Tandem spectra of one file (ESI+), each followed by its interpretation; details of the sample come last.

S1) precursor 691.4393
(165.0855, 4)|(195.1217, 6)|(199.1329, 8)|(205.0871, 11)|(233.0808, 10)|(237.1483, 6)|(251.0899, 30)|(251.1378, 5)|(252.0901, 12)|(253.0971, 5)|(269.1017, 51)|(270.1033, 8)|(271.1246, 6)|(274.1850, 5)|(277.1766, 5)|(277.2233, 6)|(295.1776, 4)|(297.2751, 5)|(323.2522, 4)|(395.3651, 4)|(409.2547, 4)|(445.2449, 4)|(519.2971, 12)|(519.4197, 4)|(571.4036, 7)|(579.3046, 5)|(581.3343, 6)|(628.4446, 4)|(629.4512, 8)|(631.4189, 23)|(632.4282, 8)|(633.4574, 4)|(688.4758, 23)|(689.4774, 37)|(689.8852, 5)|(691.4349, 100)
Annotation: Precursor loses C2H4O2 to 631.4189. It comes off at 607 s.

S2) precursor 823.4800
(309.0248, 1) = C13H9O9+|(355.0279, 6)|(356.0345, 4)|(357.0295, 1)|(411.0926, 2) = C18H19O11+|(412.0945, 2)|(429.1032, 1) = C18H21O12+|(693.3505, 1)|(767.4195, 2) = C38H64NaO14+|(768.4225, 1)|(821.4624, 7)|(821.5629, 1)|(821.6298, 1)|(823.4808, 100) = precursor
Annotation: Best ion formula, uncertain: C42H72NaO14+. A better scan would help confirm this. It comes off at 608 s.

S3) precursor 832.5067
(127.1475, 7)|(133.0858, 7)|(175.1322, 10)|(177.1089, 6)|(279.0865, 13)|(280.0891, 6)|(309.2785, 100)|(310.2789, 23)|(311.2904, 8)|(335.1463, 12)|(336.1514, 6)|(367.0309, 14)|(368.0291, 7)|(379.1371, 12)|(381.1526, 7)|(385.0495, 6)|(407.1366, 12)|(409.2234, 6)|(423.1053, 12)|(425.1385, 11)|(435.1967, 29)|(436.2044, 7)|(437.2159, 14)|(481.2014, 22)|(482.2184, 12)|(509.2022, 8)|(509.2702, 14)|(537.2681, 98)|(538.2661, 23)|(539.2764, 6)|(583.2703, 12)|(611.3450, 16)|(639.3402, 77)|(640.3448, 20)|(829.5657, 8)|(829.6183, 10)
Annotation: Low-mass fragments fit 133.0858 C6H13O3+, 127.1475 C9H19+. It comes off at 609 s.

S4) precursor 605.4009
(133.0665, 3)|(133.0980, 4)|(150.1321, 3)|(161.0580, 3)|(179.0633, 4)|(181.0851, 5) = C10H13O3+|(197.1938, 3)|(207.0657, 12)|(208.0672, 5)|(225.0746, 36) = C11H13O5+|(226.0825, 4) = C11H14O5+•|(227.0877, 3) = C9H16NaO5+|(228.0881, 5)|(245.2279, 3)|(255.2290, 4)|(261.1009, 3)|(262.2517, 5)|(281.1359, 5) = C13H22NaO5+|(299.1510, 3)|(303.3019, 3)|(319.1930, 4)|(321.1226, 6)|(365.1281, 3)|(366.1398, 3)|(377.1869, 4)|(433.2531, 16) = C23H38NaO6+|(471.2975, 3)|(489.3204, 5)|(493.2728, 22)|(495.2766, 3)|(545.3768, 22) = C31H54NaO6+|(546.3887, 10)|(549.3361, 5) = C29H50NaO8+|(602.4359, 8)|(603.4001, 4)|(605.4023, 100) = precursor
Annotation: Best ion formula, uncertain: C33H58NaO8+. A better scan would help confirm this. It comes off at 611 s.

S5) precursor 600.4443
(133.0657, 4)|(135.1153, 3)|(147.0818, 3)|(159.1165, 3)|(161.0585, 8) = C10H9O2+|(163.1159, 3)|(165.0561, 3)|(167.1062, 3)|(179.0700, 9) = C10H11O3+|(189.0537, 5) = C11H9O3+|(190.1159, 3)|(197.0797, 17) = C10H13O4+|(198.1216, 3)|(200.1577, 3)|(207.0633, 33)|(208.0639, 3)|(221.1156, 4)|(225.0749, 100) = C11H13O5+|(226.0794, 23)|(239.1474, 3)|(243.0810, 5)|(264.1215, 9) = C14H18NO4+|(281.1382, 14) = C15H21O5+|(282.1416, 4)|(283.2648, 3)|(317.1697, 12)|(318.2145, 3)|(343.1857, 3)|(346.2039, 3)|(365.1330, 4)|(378.1749, 3)|(382.1681, 3)|(411.2708, 3)|(490.3202, 3)|(597.4503, 7)|(598.4529, 5)
Annotation: C33H62NO8+; most likely C33H58O8 as [M+NH4]+. No structure assigned. Likely class: Carboxylic acids and derivatives. It comes off at 611 s.

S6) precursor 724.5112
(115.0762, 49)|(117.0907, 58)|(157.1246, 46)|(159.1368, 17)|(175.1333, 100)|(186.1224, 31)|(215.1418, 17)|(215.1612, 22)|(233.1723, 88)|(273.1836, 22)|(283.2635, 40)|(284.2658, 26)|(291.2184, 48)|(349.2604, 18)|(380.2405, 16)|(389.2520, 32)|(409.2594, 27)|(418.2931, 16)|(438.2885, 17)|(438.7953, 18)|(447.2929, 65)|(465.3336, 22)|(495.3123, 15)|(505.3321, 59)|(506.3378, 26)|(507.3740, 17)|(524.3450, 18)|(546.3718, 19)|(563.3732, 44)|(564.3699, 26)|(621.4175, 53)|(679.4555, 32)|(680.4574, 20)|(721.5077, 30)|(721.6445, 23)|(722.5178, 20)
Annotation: Precursor loses C2H7N to 679.4555. Low-mass fragments fit 117.0907 C6H13O2+. It comes off at 613 s.

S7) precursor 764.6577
(211.1011, 2)|(266.1107, 2)|(283.2610, 100) = C18H35O2+|(284.2653, 27)|(305.1483, 3)|(327.2025, 2)|(327.2967, 2)|(337.1028, 17)|(367.2040, 2)|(389.2086, 3)|(469.2890, 2)|(761.5573, 3)|(761.6217, 5)|(764.6611, 8) = precursor
Annotation: Tentatively CCCCCCCCCCCCCCCC(=O)OCCOCCOCCOCCOCCOCCOCCOCCCCCCCCCCCCC or a related isomer (C43H86O9, [M+NH4]+). It comes off at 613 s.
Structure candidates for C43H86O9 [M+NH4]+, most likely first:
  0.51 CCCCCCCCCCCCCCCC(=O)OCCOCCOCCOCCOCCOCCOCCOCCCCCCCCCCCCC
  0.49 not listed

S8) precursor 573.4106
(107.0860, 2)|(125.0992, 2)|(126.0923, 3)|(191.1080, 2)|(259.1681, 2)|(261.1150, 2)|(283.2607, 3)|(309.2793, 2)|(317.1701, 100) = C17H26NaO4+|(318.1721, 16)|(319.1862, 24) = C17H28NaO4+|(320.1972, 2)|(335.1773, 2)|(337.1016, 6)|(570.4390, 4)|(570.7115, 5)|(571.0488, 3)|(571.3929, 4)|(571.4376, 2)|(573.4073, 17) = precursor
Annotation: C33H58NaO6+; most likely C33H58O6 as [M+Na]+. No structure assigned. It comes off at 615 s.

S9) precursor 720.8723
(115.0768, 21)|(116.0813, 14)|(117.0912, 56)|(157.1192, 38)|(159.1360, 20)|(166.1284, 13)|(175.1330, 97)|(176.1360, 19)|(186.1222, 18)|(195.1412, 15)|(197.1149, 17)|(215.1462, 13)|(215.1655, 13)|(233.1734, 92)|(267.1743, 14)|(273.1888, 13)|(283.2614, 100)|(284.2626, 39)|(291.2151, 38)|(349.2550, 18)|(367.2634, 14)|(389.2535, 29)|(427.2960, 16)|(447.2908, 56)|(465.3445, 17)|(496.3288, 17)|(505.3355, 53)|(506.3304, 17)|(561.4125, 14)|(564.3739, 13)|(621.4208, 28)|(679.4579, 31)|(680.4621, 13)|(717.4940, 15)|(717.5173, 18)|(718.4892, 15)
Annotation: Low-mass fragments fit 117.0912 C6H13O2+, 116.0813 C4H10N3O+. It comes off at 615 s.

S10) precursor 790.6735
(109.1008, 4) = C8H13+|(133.0841, 6)|(148.1202, 3)|(151.0307, 3)|(164.0784, 3)|(183.2135, 4)|(184.0702, 5)|(203.1792, 4) = C15H23+|(221.1550, 7)|(261.2173, 5)|(262.2518, 4)|(275.2923, 3)|(296.1536, 3)|(309.2763, 100) = C20H37O2+|(310.2786, 21)|(311.2924, 8) = C20H39O2+|(319.1926, 3)|(337.1060, 6)|(357.2696, 3)|(366.1394, 3)|(367.1584, 3)|(371.2612, 3)|(423.3608, 3)|(445.2304, 3)|(585.4272, 3)|(655.4434, 4)|(675.3782, 4)|(705.5397, 3)|(727.5110, 3)|(728.5248, 4)|(753.5806, 3)|(786.5087, 15)|(787.5109, 26)|(787.6670, 3)|(788.5444, 25)|(790.6762, 22) = precursor
Annotation: C45H92NO9+; most likely C45H88O9 as [M+NH4]+. No structure assigned. A better scan would help confirm this. It comes off at 615 s.
Structure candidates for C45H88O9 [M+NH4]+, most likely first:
  0.15 CCCCCCCCC=CCCCCCCCC(=O)OCCOCCOCCOCCOCCOCCOCCOCCCCCCCCCCCCC (in silico)
  0.85 not listed

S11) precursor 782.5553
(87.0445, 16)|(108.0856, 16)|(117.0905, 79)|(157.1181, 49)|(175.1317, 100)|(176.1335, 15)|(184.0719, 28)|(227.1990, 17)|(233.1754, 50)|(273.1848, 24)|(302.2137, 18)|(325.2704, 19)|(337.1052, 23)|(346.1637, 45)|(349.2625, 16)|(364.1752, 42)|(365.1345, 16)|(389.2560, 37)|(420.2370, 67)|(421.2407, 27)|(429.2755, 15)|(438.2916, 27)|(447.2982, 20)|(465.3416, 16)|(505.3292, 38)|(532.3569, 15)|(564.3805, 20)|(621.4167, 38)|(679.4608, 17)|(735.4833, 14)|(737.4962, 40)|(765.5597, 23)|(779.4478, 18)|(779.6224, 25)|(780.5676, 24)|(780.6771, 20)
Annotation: Precursor loses C2H7N to 737.4962. Low-mass fragments fit 87.0445 C4H7O2+. It comes off at 615 s.

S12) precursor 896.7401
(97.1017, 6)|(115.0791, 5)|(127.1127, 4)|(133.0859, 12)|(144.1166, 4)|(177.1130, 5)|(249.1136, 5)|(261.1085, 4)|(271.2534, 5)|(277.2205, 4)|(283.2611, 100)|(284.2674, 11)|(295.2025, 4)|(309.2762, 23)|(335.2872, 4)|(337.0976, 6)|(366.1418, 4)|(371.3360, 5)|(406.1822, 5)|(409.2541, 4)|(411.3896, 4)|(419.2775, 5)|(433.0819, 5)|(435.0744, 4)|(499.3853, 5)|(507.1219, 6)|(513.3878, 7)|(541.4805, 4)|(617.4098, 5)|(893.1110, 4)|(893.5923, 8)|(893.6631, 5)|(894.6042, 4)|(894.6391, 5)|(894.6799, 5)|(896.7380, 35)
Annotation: Low-mass fragments fit 133.0859 C6H13O3+, 97.1017 C7H13+. It comes off at 616 s.

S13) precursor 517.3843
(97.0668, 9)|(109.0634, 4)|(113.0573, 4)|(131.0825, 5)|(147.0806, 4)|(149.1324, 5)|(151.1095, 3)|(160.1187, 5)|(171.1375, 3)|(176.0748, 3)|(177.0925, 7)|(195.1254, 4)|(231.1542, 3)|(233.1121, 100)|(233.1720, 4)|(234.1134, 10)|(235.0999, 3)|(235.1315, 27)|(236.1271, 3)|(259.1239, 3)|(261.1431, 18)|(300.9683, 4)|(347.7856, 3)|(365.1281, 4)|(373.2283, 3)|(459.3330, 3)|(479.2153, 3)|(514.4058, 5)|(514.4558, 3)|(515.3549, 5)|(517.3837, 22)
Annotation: Best ion formula, uncertain: C30H54NaO5+. Another ion of the same compound would help confirm this. Some main peaks are unassigned, so the spectrum may be mixed. It comes off at 618 s.

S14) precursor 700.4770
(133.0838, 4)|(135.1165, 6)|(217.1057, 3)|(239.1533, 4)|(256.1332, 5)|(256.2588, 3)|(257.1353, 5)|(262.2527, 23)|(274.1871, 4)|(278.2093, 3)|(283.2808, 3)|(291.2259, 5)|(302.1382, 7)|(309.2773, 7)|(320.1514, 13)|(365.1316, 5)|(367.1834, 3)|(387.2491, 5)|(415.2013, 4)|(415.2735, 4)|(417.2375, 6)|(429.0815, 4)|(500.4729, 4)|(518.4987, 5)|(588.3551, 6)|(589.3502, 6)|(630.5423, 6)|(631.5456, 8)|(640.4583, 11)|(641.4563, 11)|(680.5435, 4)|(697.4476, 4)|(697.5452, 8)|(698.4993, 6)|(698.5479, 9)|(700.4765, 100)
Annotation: Precursor loses C2H4O2 to 640.4583. Low-mass fragments fit 135.1165 C10H15+. It comes off at 619 s.

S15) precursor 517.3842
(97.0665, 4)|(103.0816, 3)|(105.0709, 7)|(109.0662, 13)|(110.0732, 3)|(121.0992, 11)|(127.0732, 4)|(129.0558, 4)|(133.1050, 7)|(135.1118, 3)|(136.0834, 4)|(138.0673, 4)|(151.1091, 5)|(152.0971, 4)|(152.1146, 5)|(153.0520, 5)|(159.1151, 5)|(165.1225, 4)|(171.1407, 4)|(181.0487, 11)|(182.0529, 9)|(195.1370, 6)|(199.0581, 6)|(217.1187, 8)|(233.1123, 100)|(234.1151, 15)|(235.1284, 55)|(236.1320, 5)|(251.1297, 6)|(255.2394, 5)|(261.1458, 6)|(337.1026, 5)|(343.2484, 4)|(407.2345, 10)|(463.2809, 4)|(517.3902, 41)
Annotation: Best ion formula, uncertain: C30H54NaO5+. Another ion of the same compound would help confirm this. It comes off at 622 s.

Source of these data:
Species: Homo sapiens
MS platform: maXis
Study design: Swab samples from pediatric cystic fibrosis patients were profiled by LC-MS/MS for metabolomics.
Method: maXis LC-MS/MS
Clinical group: pediatric cystic fibrosis
Data set: Pediatric CF samples
Keywords: Cystic fibrosis, pediatric
Repository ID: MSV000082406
